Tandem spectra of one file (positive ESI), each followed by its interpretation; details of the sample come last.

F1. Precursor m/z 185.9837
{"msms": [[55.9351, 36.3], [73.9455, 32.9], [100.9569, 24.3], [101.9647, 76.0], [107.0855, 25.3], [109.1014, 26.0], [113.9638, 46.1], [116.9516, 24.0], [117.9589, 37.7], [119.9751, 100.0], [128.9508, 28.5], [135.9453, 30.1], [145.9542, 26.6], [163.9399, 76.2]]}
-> Likely inorganic or metal-containing ion. (p = 0.65). Elutes at 884 s.

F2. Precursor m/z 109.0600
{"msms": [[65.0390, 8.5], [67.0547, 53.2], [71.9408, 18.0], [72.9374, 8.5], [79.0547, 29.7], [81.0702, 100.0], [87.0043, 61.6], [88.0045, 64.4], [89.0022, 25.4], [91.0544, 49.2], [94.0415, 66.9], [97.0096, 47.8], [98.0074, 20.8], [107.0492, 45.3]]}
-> Unknown. Elutes at 855 s.

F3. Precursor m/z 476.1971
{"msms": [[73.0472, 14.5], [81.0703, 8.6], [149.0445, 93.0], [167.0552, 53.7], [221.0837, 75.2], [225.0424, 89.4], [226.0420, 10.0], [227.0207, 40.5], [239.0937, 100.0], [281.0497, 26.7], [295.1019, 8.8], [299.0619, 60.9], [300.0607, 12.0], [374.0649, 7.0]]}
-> Small ions: 149.0445 C5H9O5+, 81.0703 C6H9+. Elutes at 831 s.

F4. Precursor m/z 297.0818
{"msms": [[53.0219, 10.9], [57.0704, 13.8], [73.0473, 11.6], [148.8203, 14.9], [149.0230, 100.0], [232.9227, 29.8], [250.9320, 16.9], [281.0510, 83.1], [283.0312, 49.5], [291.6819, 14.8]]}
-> Likely siloxane background ion. (p = 0.95). Elutes at 888 s.

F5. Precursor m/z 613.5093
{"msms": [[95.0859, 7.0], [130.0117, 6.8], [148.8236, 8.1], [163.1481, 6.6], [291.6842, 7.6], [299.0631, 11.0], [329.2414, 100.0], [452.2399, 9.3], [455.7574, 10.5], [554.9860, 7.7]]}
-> Small ions: 163.1481 C12H19+, 95.0859 C7H11+. Elutes at 824 s.

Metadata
Listed for the study as a whole: Bacteria, Fungi
Instrument: Q Exactive Plus
Material: building material coupon swab
Setting: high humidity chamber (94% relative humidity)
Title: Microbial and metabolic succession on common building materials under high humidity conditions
Keywords: metabolomics, built environment
